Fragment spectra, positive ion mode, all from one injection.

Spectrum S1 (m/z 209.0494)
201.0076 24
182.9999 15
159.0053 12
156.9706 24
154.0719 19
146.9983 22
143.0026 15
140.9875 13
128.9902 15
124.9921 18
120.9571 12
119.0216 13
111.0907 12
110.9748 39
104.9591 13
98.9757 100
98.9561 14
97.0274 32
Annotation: Losses from the precursor: C5H8 to 140.9875. Retention time: 0.6 min.

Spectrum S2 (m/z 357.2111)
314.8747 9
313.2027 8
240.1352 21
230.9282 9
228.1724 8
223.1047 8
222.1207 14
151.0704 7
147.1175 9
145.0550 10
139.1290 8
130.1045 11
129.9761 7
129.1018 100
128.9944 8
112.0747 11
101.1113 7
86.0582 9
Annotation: Small ions: 147.1175 C11H15+. Retention time: 0.7 min.

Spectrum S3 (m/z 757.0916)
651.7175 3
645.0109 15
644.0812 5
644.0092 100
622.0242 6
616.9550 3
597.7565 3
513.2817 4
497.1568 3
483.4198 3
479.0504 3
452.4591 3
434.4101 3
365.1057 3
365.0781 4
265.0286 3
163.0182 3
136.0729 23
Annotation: Candidate ion formulas, none certain: C33H25O21+ (68% of fragment height). Retention time: 1.1 min.

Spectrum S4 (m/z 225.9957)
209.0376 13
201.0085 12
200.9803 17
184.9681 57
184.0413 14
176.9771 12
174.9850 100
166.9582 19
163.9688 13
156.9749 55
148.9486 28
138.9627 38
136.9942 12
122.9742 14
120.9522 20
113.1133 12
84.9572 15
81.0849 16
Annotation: Unknown. Retention time: 1.8 min.

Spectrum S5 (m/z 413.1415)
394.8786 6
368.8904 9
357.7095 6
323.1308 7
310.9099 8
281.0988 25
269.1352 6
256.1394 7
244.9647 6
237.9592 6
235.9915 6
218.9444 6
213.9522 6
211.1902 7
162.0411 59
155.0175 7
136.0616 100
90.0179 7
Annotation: [M+H]+ of C15H20N6O8; best candidate, uncertain: N6-Threonylcarbamoyladenosine, CC(O)C(NC(=O)Nc1ncnc2c1ncn2C1OC(CO)C(O)C1O)C(=O)O. Class: Purine nucleosides. (p = 0.51). Retention time: 2.5 min.
Fragment ions: m/z 281.0988 C10H13N6O4+ (C5H8O4 lost); m/z 256.1394 C10H18N5O3+ (C5H3NO5 lost); m/z 155.0175 C3H7O7+; m/z 90.0179 C2H4NO3+
Possible structures for C15H20N6O8 [M+H]+ (probability): N6-Threonylcarbamoyladenosine, CC(O)C(NC(=O)Nc1ncnc2c1ncn2C1OC(CO)C(O)C1O)C(=O)O, p=51%; something else, p=49%

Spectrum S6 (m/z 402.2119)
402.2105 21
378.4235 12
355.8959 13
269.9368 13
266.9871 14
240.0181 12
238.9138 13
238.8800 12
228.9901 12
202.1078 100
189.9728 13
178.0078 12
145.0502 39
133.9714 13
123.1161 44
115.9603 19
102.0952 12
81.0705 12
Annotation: Small ions: 81.0705 C6H9+. Candidate ion formulas, none certain: C19H32NO8+ (44% of fragment height). Retention time: 2.5 min.

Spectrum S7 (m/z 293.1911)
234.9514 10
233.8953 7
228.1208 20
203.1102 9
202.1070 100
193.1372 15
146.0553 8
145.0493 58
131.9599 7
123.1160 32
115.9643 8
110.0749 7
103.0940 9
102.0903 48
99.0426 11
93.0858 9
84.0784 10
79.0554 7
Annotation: Small ions: 79.0554 C6H7+. Retention time: 2.7 min.

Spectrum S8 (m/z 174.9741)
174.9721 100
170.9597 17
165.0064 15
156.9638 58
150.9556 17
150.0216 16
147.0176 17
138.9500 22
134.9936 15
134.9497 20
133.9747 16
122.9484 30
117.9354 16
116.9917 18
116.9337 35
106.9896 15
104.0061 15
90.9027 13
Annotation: Losses from the precursor: H2O to 156.9638. Retention time: 2.7 min.

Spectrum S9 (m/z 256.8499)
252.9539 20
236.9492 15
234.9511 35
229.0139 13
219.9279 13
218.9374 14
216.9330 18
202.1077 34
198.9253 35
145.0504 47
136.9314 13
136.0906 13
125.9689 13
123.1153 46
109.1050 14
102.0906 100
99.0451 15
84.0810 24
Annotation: Unassigned. Retention time: 2.8 min.

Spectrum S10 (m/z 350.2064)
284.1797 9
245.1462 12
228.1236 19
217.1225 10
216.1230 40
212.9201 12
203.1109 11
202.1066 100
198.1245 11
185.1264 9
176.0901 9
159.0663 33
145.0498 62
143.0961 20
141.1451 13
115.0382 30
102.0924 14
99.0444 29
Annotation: Small ions: 102.0924 C5H12NO+. Candidate ion formulas, none certain: C18H28N3O4+ (73% of fragment height). Retention time: 3.2 min.

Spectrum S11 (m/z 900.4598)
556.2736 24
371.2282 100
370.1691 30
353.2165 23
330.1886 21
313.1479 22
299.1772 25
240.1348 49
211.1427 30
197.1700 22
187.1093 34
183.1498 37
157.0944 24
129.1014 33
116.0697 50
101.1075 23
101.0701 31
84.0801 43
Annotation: Small ions: 116.0697 C5H10NO2+, 101.1075 C5H13N2+, 101.0701 C4H9N2O+, 84.0801 C5H10N+. Commonly read as 84.0801 (lysine or pipecolate immonium), though other structures fit. Retention time: 3.4 min.

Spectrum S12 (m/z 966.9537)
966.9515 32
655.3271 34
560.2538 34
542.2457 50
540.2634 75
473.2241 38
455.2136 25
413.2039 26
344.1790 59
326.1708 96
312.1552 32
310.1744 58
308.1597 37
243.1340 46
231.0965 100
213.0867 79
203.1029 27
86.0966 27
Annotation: Small ions: 86.0966 C5H12N+. Commonly read as 86.0966 (leucine or isoleucine immonium), though other structures fit. Retention time: 3.4 min.

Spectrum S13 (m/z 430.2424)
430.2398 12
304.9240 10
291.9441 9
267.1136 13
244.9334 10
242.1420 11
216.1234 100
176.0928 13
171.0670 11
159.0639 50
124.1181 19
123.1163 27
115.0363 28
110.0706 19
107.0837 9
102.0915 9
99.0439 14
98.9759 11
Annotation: Likely COC(=O)CCC(=O)OCCN1C(C)(C)CC(OC(=O)CCC(=O)OC)CC1(C)C (C21H35NO8, [M+H]+). This scan alone may not settle the call. (p = 0.73). Retention time: 3.5 min.
Fragment ions: m/z 430.2398 C21H36NO8+ precursor; m/z 216.1234 C10H18NO4+; m/z 176.0928 C7H14NO4+; m/z 159.0639 C7H11O4+; m/z 123.1163 C9H15+; m/z 107.0837 C8H11+; m/z 102.0915 C5H12NO+; m/z 99.0439 C5H7O2+
Possible structures for C21H35NO8 [M+H]+ (probability): COC(=O)CCC(=O)OCCN1C(C)(C)CC(OC(=O)CCC(=O)OC)CC1(C)C, p=73%; something else, p=27%

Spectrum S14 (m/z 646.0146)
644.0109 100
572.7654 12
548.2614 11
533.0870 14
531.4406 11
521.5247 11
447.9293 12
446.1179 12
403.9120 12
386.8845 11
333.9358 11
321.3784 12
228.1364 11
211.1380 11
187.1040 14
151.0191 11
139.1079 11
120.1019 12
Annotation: Small ions: 120.1019 C5H14NO2+. Retention time: 4.1 min.

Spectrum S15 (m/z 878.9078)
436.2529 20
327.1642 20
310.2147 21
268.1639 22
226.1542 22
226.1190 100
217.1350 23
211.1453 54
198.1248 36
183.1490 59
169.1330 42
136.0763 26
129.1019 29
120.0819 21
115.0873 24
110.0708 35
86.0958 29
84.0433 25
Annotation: Small ions: 115.0873 C5H11N2O+, 86.0958 C5H12N+. Commonly read as 86.0958 (leucine or isoleucine immonium), though other structures fit. Retention time: 5.0 min.

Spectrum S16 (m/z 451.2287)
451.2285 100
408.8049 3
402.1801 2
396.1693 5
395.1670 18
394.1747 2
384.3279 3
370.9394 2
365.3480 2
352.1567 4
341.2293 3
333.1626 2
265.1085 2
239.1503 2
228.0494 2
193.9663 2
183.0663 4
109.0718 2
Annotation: Losses from the precursor: C4H8 to 395.1670. Retention time: 5.1 min.

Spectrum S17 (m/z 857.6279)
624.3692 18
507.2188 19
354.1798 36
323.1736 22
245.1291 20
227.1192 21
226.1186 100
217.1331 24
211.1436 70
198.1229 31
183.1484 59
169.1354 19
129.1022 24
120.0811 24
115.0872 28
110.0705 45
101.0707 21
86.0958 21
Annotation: Small ions: 120.0811 C8H10N+, 115.0872 C5H11N2O+, 101.0707 C4H9N2O+, 86.0958 C5H12N+. Commonly read as 120.0811 (phenylalanine immonium), 86.0958 (leucine or isoleucine immonium), though other structures fit. Retention time: 5.2 min.

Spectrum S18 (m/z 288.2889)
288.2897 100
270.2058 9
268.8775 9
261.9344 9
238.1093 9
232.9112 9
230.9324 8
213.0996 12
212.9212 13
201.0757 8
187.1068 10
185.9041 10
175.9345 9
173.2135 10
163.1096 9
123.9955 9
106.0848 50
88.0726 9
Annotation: Tentative composition C17H38NO2+. Retention time: 5.2 min.

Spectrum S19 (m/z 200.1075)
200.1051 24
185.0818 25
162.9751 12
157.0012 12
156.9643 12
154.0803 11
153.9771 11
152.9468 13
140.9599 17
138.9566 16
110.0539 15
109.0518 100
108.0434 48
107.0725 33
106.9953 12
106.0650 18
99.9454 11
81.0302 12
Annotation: Likely formula C13H13NO ([M+H]+, ion C13H14NO+). (p = 0.88). Retention time: 5.3 min.
Fragment ions: m/z 200.1051 C13H14NO+ precursor; m/z 108.0434 C6H6NO+ (C7H8 lost); m/z 106.0650 C7H8N+ (C6H6O lost)
Possible structures for C13H13NO [M+H]+ (probability): 4-(3-methylanilino)phenol, Cc1cccc(Nc2ccc(O)cc2)c1, p=7%; p-(p-Toluidino)phenol, Cc1ccc(Nc2ccc(O)cc2)cc1, p=6%; something else, p=87%

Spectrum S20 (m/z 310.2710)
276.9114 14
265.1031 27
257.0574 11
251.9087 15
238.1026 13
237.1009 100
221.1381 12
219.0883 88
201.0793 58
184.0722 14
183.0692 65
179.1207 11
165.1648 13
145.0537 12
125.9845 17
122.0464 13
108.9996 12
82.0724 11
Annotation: Tentative composition C17H37NNaO2+. This ion alone may not settle the call. Some main peaks are unassigned, so the spectrum may be mixed. Retention time: 5.3 min.

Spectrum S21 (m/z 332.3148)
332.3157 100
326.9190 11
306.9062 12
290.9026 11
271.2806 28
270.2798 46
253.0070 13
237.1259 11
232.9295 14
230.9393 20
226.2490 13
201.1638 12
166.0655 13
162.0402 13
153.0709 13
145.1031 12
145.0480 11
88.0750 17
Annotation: Small ions: 88.0750 C4H10NO+. Retention time: 5.4 min.

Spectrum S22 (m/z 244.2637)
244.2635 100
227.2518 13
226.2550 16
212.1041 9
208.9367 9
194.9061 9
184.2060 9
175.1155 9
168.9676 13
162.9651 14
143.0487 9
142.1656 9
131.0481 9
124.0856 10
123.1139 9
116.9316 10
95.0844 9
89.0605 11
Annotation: Tentative composition C15H34NO+. Retention time: 5.5 min.

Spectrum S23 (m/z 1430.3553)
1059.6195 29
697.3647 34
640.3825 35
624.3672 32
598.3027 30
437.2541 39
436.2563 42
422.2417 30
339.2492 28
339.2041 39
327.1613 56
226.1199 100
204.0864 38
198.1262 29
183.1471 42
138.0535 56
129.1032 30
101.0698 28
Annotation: Small ions: 129.1032 C6H13N2O+, 101.0698 C4H9N2O+. Retention time: 5.5 min.

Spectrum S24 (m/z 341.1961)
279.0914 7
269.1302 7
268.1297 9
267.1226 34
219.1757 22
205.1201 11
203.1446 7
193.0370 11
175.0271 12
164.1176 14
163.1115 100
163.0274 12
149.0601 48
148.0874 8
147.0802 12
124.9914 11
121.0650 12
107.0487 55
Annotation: Candidate ion formulas, none certain: C19H25N4O2+ (85% of fragment height). Retention time: 5.6 min.

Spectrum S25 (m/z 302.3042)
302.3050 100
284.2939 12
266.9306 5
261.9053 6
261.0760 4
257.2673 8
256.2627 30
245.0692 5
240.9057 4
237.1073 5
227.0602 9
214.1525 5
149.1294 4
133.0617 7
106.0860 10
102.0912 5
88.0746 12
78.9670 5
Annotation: Tentative composition C18H40NO2+. Retention time: 5.8 min.

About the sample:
Organism or sample type: Homo sapiens
Acquired on: maXis
Preparation in this study: Breast milk extracted with different solvents; C18 reversed-phase UHPLC, Bruker maXis Impact, positive mode LC-MS/MS.
This injection: method: C18 RP-UHPLC, positive mode, maXis Impact; material: breast milk
Study: Breast Milk metabolomics - Solvent Screen
